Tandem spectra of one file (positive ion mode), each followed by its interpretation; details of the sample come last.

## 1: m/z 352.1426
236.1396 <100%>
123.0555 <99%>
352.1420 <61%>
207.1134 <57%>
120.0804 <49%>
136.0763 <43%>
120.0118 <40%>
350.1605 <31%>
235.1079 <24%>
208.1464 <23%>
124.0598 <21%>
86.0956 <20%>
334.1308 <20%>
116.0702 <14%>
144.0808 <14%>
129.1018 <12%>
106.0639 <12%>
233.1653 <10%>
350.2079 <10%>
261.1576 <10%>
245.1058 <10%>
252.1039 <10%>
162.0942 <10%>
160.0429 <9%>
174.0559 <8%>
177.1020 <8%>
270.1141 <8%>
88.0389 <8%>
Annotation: Tentative composition C14H26NO7S+. A better scan would help confirm this. Elutes at 142 s.

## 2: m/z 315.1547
116.0700 <100%> [C5H10NO2+]
86.0957 <62%> [C5H12N+]
201.1235 <45%> [C9H17N2O3+]
172.0996 <31%>
199.1795 <20%> [C11H23N2O+]
227.1757 <16%> [C12H23N2O2+]
175.1192 <13%>
288.2003 <12%>
129.1027 <12%> [C6H13N2O+]
229.1196 <12%> [C10H17N2O4+]
147.1115 <12%>
297.1491 <11%>
143.1197 <10%>
200.0914 <9%> [C9H14NO4+]
132.1025 <9%> [C6H14NO2+]
173.1250 <9%>
110.0739 <9%>
197.1308 <8%>
182.1147 <8%>
173.0931 <8%> [C7H13N2O3+]
117.0720 <7%>
195.1115 <7%> [C10H15N2O2+]
120.0796 <7%> [C8H10N+]
289.2116 <7%>
132.0825 <7%>
230.1153 <7%>
306.1955 <7%>
155.0750 <7%>
Annotation: C14H23N2O6+; most likely C14H22N2O6 as [M+H]+. No structure assigned. Likely class: Carboxylic acids and derivatives. Elutes at 143 s.

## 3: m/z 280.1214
120.0809 <100%> [C8H10N+]
280.1206 <39%> [C11H22NO5S+ precursor]
86.0959 <36%> [C5H12N+]
120.0109 <26%> [C3H6NO2S+]
84.0801 <14%> [C5H10N+]
262.1108 <14%> [C11H20NO4S+]
263.0975 <9%>
121.0842 <9%>
129.1012 <9%>
244.1005 <8%> [C11H18NO3S+]
233.1672 <8%>
272.1678 <6%>
136.0741 <6%>
101.0700 <6%>
110.0689 <5%>
88.0367 <4%>
123.0766 <4%>
201.1246 <4%>
147.1095 <4%>
157.0965 <4%>
244.1693 <4%>
173.1284 <4%>
273.1706 <4%>
85.0846 <4%>
106.0642 <4%>
175.1225 <4%>
104.0521 <4%>
256.1407 <4%>
Annotation: C11H22NO5S+; most likely C11H21NO5S as [M+H]+. No structure assigned. Likely class: Carboxylic acids and derivatives. A better scan would help confirm this. Elutes at 143 s.
Ranked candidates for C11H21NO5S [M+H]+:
- CCCCCC(O)C(SCC(N)C(=O)O)C(=O)O (in silico): 11%
- none of these: 89%

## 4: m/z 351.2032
123.0553 <100%> [C6H7N2O+]
236.1394 <84%> [C12H18N3O2+]
351.2020 <66%> [C17H27N4O4+ precursor]
207.1139 <18%> [C11H15N2O2+]
86.0965 <17%> [C5H12N+]
120.0815 <16%> [C8H10N+]
235.1073 <16%> [C12H15N2O3+]
136.0754 <16%> [C8H10NO+]
261.1602 <13%> [C15H21N2O2+]
208.1439 <12%> [C11H18N3O+]
237.1439 <11%>
116.0712 <11%> [C5H10NO2+]
233.1630 <10%>
120.0113 <8%>
221.0923 <7%> [C11H13N2O3+]
106.0661 <7%> [C7H8N+]
229.1555 <6%> [C11H21N2O3+]
124.0590 <5%>
160.0446 <5%>
203.1404 <5%> [C9H19N2O3+]
129.1024 <4%>
233.0377 <3%>
252.1117 <3%>
110.0724 <3%>
269.1612 <3%>
262.1624 <3%>
84.0444 <3%>
159.1098 <3%>
Annotation: Tentative composition C17H27N4O4+. Elutes at 143 s.

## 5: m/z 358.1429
116.0705 <100%> [C5H10NO2+]
167.0824 <26%> [C8H11N2O2+]
86.0963 <22%> [C5H12N+]
243.1344 <19%> [C11H19N2O4+]
229.1206 <9%>
358.1403 <9%> [C15H24N3O5S+ precursor]
201.1227 <9%> [C9H17N2O3+]
189.1226 <8%> [C8H17N2O3+]
132.1022 <8%> [C6H14NO2+]
247.1126 <7%> [C10H19N2O3S+]
243.0792 <6%> [C10H15N2O3S+]
120.0836 <6%> [C5H14NS+]
215.1405 <6%> [C10H19N2O3+]
245.1259 <6%>
118.0873 <5%> [C5H12NO2+]
195.0672 <5%>
215.0850 <5%> [C9H15N2O2S+]
229.1525 <4%>
242.1521 <4%>
228.1351 <4%>
147.1129 <4%>
110.0702 <3%>
246.1404 <3%>
117.0755 <3%>
183.1144 <3%>
217.1337 <3%>
171.1126 <3%>
261.1435 <3%>
Annotation: C15H24N3O5S+; most likely C15H23N3O5S as [M+H]+. No structure assigned. Elutes at 144 s.
Ranked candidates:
- CSCCC(NC(=O)C1CCC(=O)N1)C(=O)N1CCCC1C(=O)O as [M+H]+ (in silico): 21%
- Glu-Met-Pro, CSCCC(NC(=O)C(N)CCC(=O)O)C(=O)N1CCCC1C(=O)O as [M+H-H2O]+: 5%
- none of these: 74%

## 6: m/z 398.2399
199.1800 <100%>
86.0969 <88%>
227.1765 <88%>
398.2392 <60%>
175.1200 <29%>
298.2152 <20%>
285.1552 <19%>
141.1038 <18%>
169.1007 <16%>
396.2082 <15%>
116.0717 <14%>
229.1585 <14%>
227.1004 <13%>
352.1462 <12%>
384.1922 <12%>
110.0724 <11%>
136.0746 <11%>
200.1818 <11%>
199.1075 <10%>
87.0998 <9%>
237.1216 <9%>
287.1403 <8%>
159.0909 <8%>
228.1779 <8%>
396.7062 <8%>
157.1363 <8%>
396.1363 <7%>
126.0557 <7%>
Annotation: By mass alone: 141.1038 C7H13N2O+, 116.0717 C5H10NO2+, 86.0969 C5H12N+. Often a marker: 86.0969 (leucine or isoleucine immonium); isomers are possible. No confident formula. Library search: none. Elutes at 145 s.

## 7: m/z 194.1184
120.0816 <100%> [C8H10N+ phenylalanine immonium]
194.1174 <41%> [C11H16NO2+ precursor]
121.0853 <10%>
86.0971 <7%> [C5H12N+]
135.0811 <5%> [C9H11O+]
84.0803 <5%> [C5H10N+]
177.0911 <4%> [C11H13O2+]
130.0860 <3%>
152.0454 <3%>
155.0954 <3%>
122.1541 <2%>
167.0956 <2%>
Annotation: Likely Ethyl L-phenylalanate, CCOC(=O)C(N)Cc1ccccc1 (C11H15NO2, [M+H]+). Likely class: Carboxylic acids and derivatives. Elutes at 148 s.
Ranked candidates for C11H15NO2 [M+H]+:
- Ethyl L-phenylalanate, CCOC(=O)C(N)Cc1ccccc1: 79%
- none of these: 21%

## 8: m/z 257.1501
211.1443 <100%> [C11H19N2O2+]
126.0553 <70%> [C6H8NO2+]
98.0604 <59%> [C5H8NO+]
257.1486 <37%> [C12H21N2O4+ precursor]
86.0957 <33%> [C5H12N+]
84.0826 <20%>
175.1180 <19%>
110.0685 <17%>
120.0801 <17%> [C8H10N+]
182.1191 <17%> [C10H16NO2+]
154.1231 <15%> [C9H16NO+]
213.1130 <12%> [C11H17O4+]
147.1125 <12%> [C6H15N2O2+]
104.0536 <11%>
212.1476 <11%>
113.0726 <10%>
121.0842 <8%>
155.1161 <8%>
234.8232 <8%>
143.0856 <7%> [C11H11+]
201.1260 <7%>
203.1179 <7%> [C12H15N2O+]
143.1210 <6%>
116.0710 <6%> [C5H10NO2+]
188.0737 <6%>
229.1588 <6%>
166.0878 <5%> [C9H12NO2+]
158.0924 <5%>
Annotation: C12H21N2O4+; most likely C12H20N2O4 as [M+H]+. No structure assigned. Likely class: Carboxylic acids and derivatives. A better scan would help confirm this. Elutes at 149 s.
Ranked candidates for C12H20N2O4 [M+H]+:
- CCC(C)C(NC(=O)CN1CCCC1=O)C(=O)O: 31%
- CCC(C)C(NC(=O)C1CCCN1C=O)C(=O)O (in silico): 7%
- CCC(C)C(NC(=O)C1CCC(=O)N1C)C(=O)O: 4%
- none of these: 58%

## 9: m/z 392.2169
392.2165 <100%> [C20H30N3O5+ precursor]
229.1549 <93%> [C11H21N2O3+]
350.1545 <36%>
136.0767 <31%> [C8H10NO+]
120.0813 <21%> [C8H10N+]
233.1265 <17%>
86.0960 <17%> [C5H12N+]
177.1034 <14%> [C10H13N2O+]
261.1237 <13%> [C14H17N2O3+]
230.1577 <11%>
116.0711 <11%> [C5H10NO2+]
229.1211 <9%>
130.0690 <8%>
246.1130 <7%> [C14H16NO3+]
213.1208 <7%>
197.1277 <7%> [C10H17N2O2+]
351.1519 <6%>
134.0609 <6%> [C8H8NO+]
201.1249 <6%> [C9H17N2O3+]
390.2217 <6%>
102.0555 <6%> [C4H8NO2+]
104.0528 <6%>
277.1531 <6%> [C15H21N2O3+]
110.0718 <6%> [C5H8N3+]
279.1342 <6%> [C14H19N2O4+]
174.0576 <5%>
263.1418 <5%>
285.2007 <5%>
Annotation: [M+H]+ of C20H29N3O5; a weak lead is Tyr-Pro-Ile, CCC(C)C(NC(=O)C1CCCN1C(=O)C(N)Cc1ccc(O)cc1)C(=O)O or something close to it. Elutes at 151 s.
Ranked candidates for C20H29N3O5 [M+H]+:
- Tyr-Pro-Ile, CCC(C)C(NC(=O)C1CCCN1C(=O)C(N)Cc1ccc(O)cc1)C(=O)O: 7%
- Tyr-Pro-Leu, CC(C)CC(NC(=O)C1CCCN1C(=O)C(N)Cc1ccc(O)cc1)C(=O)O: 4%
- none of these: 89%

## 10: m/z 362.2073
120.0808 <100%> [C8H10N+]
362.2085 <99%> [C19H28N3O4+ precursor]
247.1440 <93%> [C14H19N2O2+]
263.1399 <47%> [C14H19N2O3+]
116.0709 <45%> [C5H10NO2+]
86.0966 <30%> [C5H12N+]
360.1934 <27%>
230.1215 <19%>
201.1389 <15%> [C13H17N2+]
217.1346 <15%> [C13H17N2O+]
248.1428 <13%> [C18H18N+]
202.1242 <12%> [C13H16NO+]
229.1538 <10%> [C11H21N2O3+]
264.1454 <10%>
245.1287 <8%> [C14H17N2O2+]
345.1782 <8%> [C19H25N2O4+]
229.1145 <8%>
129.1033 <8%> [C6H13N2O+]
136.0759 <8%> [C8H10NO+]
215.1403 <7%> [C10H19N2O3+]
84.0819 <7%> [C5H10N+]
243.1346 <6%> [C11H19N2O4+]
219.1499 <6%> [C13H19N2O+]
121.0834 <5%>
143.1149 <5%>
132.1005 <5%>
100.0751 <5%> [C5H10NO+]
185.1658 <5%> [C10H21N2O+]
Annotation: [M+H]+ of C19H27N3O4; a weak lead is Val-Phe-Pro, CC(C)C(N)C(=O)NC(Cc1ccccc1)C(=O)N1CCCC1C(=O)O or something close to it. Likely class: Carboxylic acids and derivatives. Elutes at 151 s.

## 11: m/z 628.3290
415.2201 <100%>
628.3304 <79%> [C27H46N7O10+ precursor]
284.1238 <32%>
416.2229 <18%>
160.0435 <18%>
155.0815 <16%> [C7H11N2O2+]
626.3029 <11%>
625.3360 <10%>
626.3500 <9%>
186.1250 <9%>
197.1318 <9%> [C15H17+]
302.1335 <8%>
217.1203 <8%>
243.1365 <7%>
350.1156 <7%>
120.0805 <6%> [C8H10N+]
229.1567 <6%> [C11H21N2O3+]
626.8220 <6%>
187.1097 <5%>
417.2276 <5%>
86.0966 <5%> [C5H12N+]
244.1360 <5%>
169.0946 <5%>
393.1617 <5%> [C14H25N4O9+]
228.1333 <5%>
215.1404 <5%> [C10H19N2O3+]
213.1241 <5%> [C10H17N2O3+]
175.1174 <4%>
Annotation: C27H46N7O10+; most likely C27H45N7O10 as [M+H]+. No structure assigned. A better scan would help confirm this. Elutes at 152 s.

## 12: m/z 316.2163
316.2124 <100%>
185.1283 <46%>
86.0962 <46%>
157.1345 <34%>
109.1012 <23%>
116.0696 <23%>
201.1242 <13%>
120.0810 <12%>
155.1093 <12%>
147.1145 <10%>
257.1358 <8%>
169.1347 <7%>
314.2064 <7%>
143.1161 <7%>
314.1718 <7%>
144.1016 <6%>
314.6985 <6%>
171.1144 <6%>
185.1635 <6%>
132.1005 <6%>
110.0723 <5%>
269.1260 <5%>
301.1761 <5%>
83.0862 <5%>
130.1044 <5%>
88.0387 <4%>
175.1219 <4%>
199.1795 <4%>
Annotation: By mass alone: 169.1347 C9H17N2O+, 116.0696 C5H10NO2+, 109.1012 C8H13+, 88.0387 C3H6NO2+, 86.0962 C5H12N+, 83.0862 C6H11+. Often a marker: 86.0962 (leucine or isoleucine immonium); isomers are possible. No confident formula. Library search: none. Elutes at 154 s.

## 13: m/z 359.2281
120.0807 <100%> [C8H10N+]
247.1441 <99%> [C14H19N2O2+]
263.1393 <64%> [C14H19N2O3+]
116.0707 <61%> [C5H10NO2+]
201.1269 <27%> [C14H17O+]
229.1195 <27%> [C10H17N2O4+]
228.1349 <20%> [C10H18N3O3+]
230.1195 <18%> [C14H16NO2+]
86.0961 <18%> [C5H12N+]
200.1393 <17%> [C9H18N3O2+]
215.1212 <16%>
345.1808 <11%>
245.1292 <11%> [C14H17N2O2+]
202.1240 <10%> [C13H16NO+]
243.1154 <10%>
359.2255 <10%> [C16H31N4O5+ precursor]
100.0755 <8%> [C5H10NO+]
183.1138 <8%> [C9H15N2O2+]
217.1345 <7%> [C13H17N2O+]
219.1478 <6%> [C13H19N2O+]
132.1014 <6%> [C6H14NO2+]
121.0824 <5%>
131.0501 <5%> [C9H7O+]
129.1022 <4%> [C6H13N2O+]
155.1188 <4%> [C8H15N2O+]
342.1982 <4%>
117.0739 <3%>
244.1082 <3%>
Annotation: Tentative composition C16H31N4O5+. Elutes at 155 s.

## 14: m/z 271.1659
116.0703 <100%> [C5H10NO2+]
140.0695 <35%> [C7H10NO2+]
112.0754 <34%> [C6H10NO+]
86.0965 <29%> [C5H12N+]
160.0436 <14%>
129.1050 <13%>
106.0673 <12%>
120.0814 <12%> [C8H10N+]
84.0788 <9%>
84.0454 <9%> [C4H6NO+]
194.0992 <8%>
225.1577 <8%>
253.0780 <7%>
125.0687 <7%>
85.0651 <7%> [C5H9O+]
259.1137 <7%>
191.0830 <6%> [C10H11N2O2+]
227.1764 <6%> [C12H23N2O2+]
156.0736 <6%>
185.1633 <6%>
187.0954 <6%> [C9H15O4+]
121.0640 <6%> [C8H9O+]
213.1024 <6%>
244.1579 <6%>
234.1363 <5%>
156.1005 <5%>
185.1304 <5%>
136.0755 <5%> [C8H10NO+]
Annotation: C13H23N2O4+; most likely C13H22N2O4 as [M+H]+. No structure assigned. Likely class: Carboxylic acids and derivatives. Elutes at 160 s.
Ranked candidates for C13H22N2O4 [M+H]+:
- CC(=O)NC(CC(C)C)C(=O)N1CCCC1C(=O)O: 14%
- none of these: 86%

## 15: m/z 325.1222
325.1199 <100%> [C15H21N2O4S+ precursor]
86.0958 <67%> [C5H12N+]
120.0801 <42%> [C8H10N+]
307.1113 <39%> [C15H19N2O3S+]
174.0589 <32%> [C7H12NO2S+]
192.0658 <27%> [C10H10NO3+]
316.6742 <24%>
160.0426 <23%> [C6H10NO2S+]
116.0710 <21%> [C5H10NO2+]
129.1014 <20%> [C6H13N2O+]
110.0713 <18%>
128.0522 <17%> [C6H10NS+]
261.1046 <17%> [C14H17N2OS+]
279.1227 <15%>
323.1718 <15%>
87.0997 <14%>
84.0789 <14%>
189.0693 <12%> [C7H13N2O2S+]
175.0873 <12%> [C10H11N2O+]
147.0875 <12%>
132.0799 <11%> [C9H10N+]
136.0765 <11%> [C8H10NO+]
146.0605 <10%> [C9H8NO+]
215.1381 <10%>
294.1793 <10%>
130.0863 <10%> [C6H12NO2+]
84.0418 <10%>
308.1165 <9%>
Annotation: C15H21N2O4S+; most likely C15H20N2O4S as [M+H]+. No structure assigned. A better scan would help confirm this. Elutes at 160 s.
Ranked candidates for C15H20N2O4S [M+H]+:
- CC1(C)SC(CNC(=O)COc2ccccc2)NC1C(=O)O: 27%
- CC1(C)SC(CNC(=O)C(O)c2ccccc2)NC1C(=O)O (in silico): 5%
- none of these: 68%

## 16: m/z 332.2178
201.1229 <100%> [C9H17N2O3+]
173.1290 <100%> [C8H17N2O2+]
86.0968 <81%> [C5H12N+]
221.0916 <55%>
175.0876 <33%> [C10H11N2O+]
199.1829 <31%>
332.2157 <26%> [C15H30N3O5+ precursor]
219.1343 <25%> [C9H19N2O4+]
120.0819 <22%> [C8H10N+]
227.1750 <19%> [C12H23N2O2+]
147.1179 <14%> [C11H15+]
116.0714 <13%> [C5H10NO2+]
203.0818 <13%>
174.1308 <13%>
213.1597 <12%> [C11H21N2O2+]
143.1175 <10%> [C7H15N2O+]
158.0610 <10%> [C10H8NO+]
128.1081 <9%> [C7H14NO+]
185.1629 <9%>
215.1375 <8%> [C10H19N2O3+]
202.1273 <8%>
132.0994 <7%>
233.1661 <7%> [C14H21N2O+]
312.1803 <7%>
175.1207 <7%>
316.1662 <7%>
159.0909 <7%> [C10H11N2+]
183.1521 <6%>
Annotation: Tentative composition C15H30N3O5+. Elutes at 160 s.
Ranked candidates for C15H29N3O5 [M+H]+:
- Ser-Leu-Leu, CC(C)CC(NC(=O)C(CC(C)C)NC(=O)C(N)CO)C(=O)O: 14%
- Ser-Ile-Ile, CCC(C)C(NC(=O)C(NC(=O)C(N)CO)C(C)CC)C(=O)O: 8%
- Ser-Leu-Ile, CCC(C)C(NC(=O)C(CC(C)C)NC(=O)C(N)CO)C(=O)O: 6%
- Leu-Ile-Ser, CCC(C)C(NC(=O)C(N)CC(C)C)C(=O)NC(CO)C(=O)O: 5%
- Ser-Ile-Leu, CCC(C)C(NC(=O)C(N)CO)C(=O)NC(CC(C)C)C(=O)O: 5%
- none of these: 62%

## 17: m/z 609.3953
609.3959 <100%> [C30H53N6O7+ precursor]
213.1230 <59%> [C10H17N2O3+]
181.1341 <24%> [C10H17N2O+]
397.2811 <23%> [C20H37N4O4+]
607.3789 <15%>
298.2135 <15%> [C15H28N3O3+]
199.1449 <14%> [C10H19N2O2+]
171.1496 <10%> [C9H19N2O+]
369.2845 <10%>
270.2174 <10%> [C14H28N3O2+]
606.3116 <9%>
296.1978 <8%> [C15H26N3O3+]
395.2650 <8%>
607.3134 <8%>
214.1264 <7%>
197.1294 <6%> [C10H17N2O2+]
169.1336 <6%> [C9H17N2O+]
215.1397 <5%> [C10H19N2O3+]
398.2883 <4%>
370.2897 <4%>
153.1384 <4%> [C9H17N2+]
154.1223 <4%> [C9H16NO+]
567.7899 <4%>
314.1700 <3%>
200.1461 <3%>
116.0720 <3%> [C5H10NO2+]
120.0818 <3%> [C8H10N+]
253.1915 <3%> [C14H25N2O2+]
Annotation: C30H53N6O7+; most likely C30H52N6O7 as [M+H]+. No structure assigned. Elutes at 164 s.

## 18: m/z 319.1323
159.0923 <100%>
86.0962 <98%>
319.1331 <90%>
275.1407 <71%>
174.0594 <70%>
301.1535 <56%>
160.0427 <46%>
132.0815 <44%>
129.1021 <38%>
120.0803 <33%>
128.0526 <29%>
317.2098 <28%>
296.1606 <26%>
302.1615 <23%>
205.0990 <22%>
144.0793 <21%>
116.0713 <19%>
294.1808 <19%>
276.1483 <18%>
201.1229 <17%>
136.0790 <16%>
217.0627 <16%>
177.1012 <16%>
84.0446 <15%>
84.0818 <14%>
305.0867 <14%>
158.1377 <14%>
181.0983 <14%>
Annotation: Precursor loses CO2 to 275.1407. By mass alone: 132.0815 C9H10N+, 116.0713 C5H10NO2+, 86.0962 C5H12N+, 84.0818 C5H10N+, 84.0446 C4H6NO+. Often a marker: 86.0962 (leucine or isoleucine immonium), 84.0446 (glutamate or glutamine fragment); isomers are possible. Ranked ion formulas (unconfirmed): C13H23N2O5S+ (score 0.10, explains 74%). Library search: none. Elutes at 164 s.

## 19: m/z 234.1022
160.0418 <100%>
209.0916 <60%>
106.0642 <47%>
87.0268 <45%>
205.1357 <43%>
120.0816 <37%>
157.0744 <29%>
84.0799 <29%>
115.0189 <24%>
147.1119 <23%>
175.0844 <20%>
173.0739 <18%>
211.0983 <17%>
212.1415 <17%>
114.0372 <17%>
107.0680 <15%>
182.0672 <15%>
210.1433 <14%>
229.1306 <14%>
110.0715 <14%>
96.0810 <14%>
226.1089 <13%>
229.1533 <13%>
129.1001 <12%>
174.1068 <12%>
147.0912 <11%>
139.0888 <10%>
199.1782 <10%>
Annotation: By mass alone: 147.1119 C6H15N2O2+, 96.0810 C6H10N+. No confident formula. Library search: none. Elutes at 165 s.

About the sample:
Source: Mus musculus
MS platform: maXis
Preparation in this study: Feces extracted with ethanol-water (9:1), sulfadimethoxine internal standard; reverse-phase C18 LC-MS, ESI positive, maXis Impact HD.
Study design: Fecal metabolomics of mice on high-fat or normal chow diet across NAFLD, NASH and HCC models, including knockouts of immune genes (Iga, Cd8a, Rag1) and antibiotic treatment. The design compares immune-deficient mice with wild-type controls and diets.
Sample metadata: extract: ethanol-water (9:1); method: reverse phase C18, ESI positive, maXis Impact HD; antibiotics: ampicillin, vancomycin, neomycin, metronidazole; genotype: Iga knockout; time: 11 months; strain: C57Bl/6; health: NASH, obesity, HCC, no IgA, ABX; material: feces; treatment: high-fat diet
Dataset: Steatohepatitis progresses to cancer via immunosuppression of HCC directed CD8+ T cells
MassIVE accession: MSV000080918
